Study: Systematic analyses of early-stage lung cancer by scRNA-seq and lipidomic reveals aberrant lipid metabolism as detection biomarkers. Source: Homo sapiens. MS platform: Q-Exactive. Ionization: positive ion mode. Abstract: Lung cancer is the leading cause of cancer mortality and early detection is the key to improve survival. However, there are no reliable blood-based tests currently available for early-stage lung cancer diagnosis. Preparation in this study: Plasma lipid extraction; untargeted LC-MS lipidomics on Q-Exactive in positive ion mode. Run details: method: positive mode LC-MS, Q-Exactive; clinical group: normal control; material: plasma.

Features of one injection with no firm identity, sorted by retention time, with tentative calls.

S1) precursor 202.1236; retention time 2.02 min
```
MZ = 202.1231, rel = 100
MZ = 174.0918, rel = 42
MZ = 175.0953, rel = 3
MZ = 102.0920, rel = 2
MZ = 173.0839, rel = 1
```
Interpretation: [M+H]+ of C13H15NO; best candidate, uncertain: 6-ethoxy-2,4-dimethylquinoline, CCOc1ccc2nc(C)cc(C)c2c1.
Structure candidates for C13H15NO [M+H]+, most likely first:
0.66 6-ethoxy-2,4-dimethylquinoline, CCOc1ccc2nc(C)cc(C)c2c1
0.34 something else

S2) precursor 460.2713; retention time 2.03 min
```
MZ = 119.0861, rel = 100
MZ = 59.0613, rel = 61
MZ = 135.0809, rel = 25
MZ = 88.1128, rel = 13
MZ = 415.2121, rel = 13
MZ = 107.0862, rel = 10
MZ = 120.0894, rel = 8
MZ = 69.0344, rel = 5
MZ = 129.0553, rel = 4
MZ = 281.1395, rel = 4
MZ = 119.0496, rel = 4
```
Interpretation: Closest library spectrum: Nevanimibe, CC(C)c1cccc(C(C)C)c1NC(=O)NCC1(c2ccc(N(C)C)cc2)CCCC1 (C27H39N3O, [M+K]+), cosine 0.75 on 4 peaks; too weak to name it. Tentative formulas, best first: C27H34N5O2+ (94% of fragment height). Low-mass fragments fit 119.0861 C9H11+, 107.0862 C8H11+, 88.1128 C5H14N+, 59.0613 C2H7N2+.

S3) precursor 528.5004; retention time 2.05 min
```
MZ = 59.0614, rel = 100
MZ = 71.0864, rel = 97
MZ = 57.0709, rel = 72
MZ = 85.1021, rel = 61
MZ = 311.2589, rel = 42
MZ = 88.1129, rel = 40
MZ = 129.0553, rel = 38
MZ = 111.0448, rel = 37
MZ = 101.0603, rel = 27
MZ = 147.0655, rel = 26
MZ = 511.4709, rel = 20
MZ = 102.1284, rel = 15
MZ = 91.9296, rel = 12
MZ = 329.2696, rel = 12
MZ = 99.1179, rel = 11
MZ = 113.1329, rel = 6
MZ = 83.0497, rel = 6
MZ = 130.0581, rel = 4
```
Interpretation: The ion is C32H66NO4+. Class: Fatty Acyls.

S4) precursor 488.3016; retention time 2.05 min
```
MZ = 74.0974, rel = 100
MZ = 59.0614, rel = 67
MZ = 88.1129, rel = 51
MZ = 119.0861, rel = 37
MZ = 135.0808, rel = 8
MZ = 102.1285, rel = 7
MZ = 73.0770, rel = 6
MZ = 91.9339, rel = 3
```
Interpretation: [M+Na]+ of C26H43NO6; best candidate, uncertain: glycocholic acid, CC(CCC(=O)NCC(=O)O)C1CCC2C3C(O)CC4CC(O)CCC4(C)C3CC(O)C12C. Another ion of the same compound would help confirm this.

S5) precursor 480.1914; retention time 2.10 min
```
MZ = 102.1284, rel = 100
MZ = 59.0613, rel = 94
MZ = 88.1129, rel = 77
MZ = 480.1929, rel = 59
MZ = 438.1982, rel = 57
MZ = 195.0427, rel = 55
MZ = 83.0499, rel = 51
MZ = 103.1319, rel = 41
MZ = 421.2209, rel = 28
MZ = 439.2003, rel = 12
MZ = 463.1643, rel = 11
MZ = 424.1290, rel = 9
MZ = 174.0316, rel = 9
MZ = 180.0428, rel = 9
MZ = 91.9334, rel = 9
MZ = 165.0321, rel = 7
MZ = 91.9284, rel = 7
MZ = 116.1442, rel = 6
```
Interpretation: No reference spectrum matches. Tentative formulas, best first: C29H26N3O4+ (74% of fragment height). Low-mass fragments fit 116.1442 C7H18N+, 102.1284 C6H16N+, 88.1129 C5H14N+, 59.0613 C2H7N2+.

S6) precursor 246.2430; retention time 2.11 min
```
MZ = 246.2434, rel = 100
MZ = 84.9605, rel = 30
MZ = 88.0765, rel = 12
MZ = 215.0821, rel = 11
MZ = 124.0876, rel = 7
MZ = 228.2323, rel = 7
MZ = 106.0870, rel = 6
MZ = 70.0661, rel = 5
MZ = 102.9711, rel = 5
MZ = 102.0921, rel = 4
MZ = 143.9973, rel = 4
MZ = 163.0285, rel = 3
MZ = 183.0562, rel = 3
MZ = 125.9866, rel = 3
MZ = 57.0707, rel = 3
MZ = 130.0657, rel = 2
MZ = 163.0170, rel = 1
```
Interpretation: The ion is C14H32NO2+.

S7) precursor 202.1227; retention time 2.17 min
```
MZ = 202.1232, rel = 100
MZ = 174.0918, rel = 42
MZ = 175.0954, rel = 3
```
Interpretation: [M+H]+ of C13H15NO; best candidate, uncertain: 6-ethoxy-2,4-dimethylquinoline, CCOc1ccc2nc(C)cc(C)c2c1.
Structure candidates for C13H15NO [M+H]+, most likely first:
0.66 6-ethoxy-2,4-dimethylquinoline, CCOc1ccc2nc(C)cc(C)c2c1
0.34 something else

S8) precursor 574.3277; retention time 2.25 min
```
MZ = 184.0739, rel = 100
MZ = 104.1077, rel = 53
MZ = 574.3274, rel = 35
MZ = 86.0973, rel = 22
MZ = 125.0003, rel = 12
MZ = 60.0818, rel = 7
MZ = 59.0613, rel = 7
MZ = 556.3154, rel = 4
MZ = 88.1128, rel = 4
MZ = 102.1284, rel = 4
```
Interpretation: Best ion formula, uncertain: C26H54ClNO8P+. A better scan would help confirm this.
Structure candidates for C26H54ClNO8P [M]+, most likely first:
0.10 CCCCCCCCC(O)C(Cl)CCCCCCCC(=O)OC(CO)CO[P+]([O-])(O)OCC[N+](C)(C)C
0.90 something else
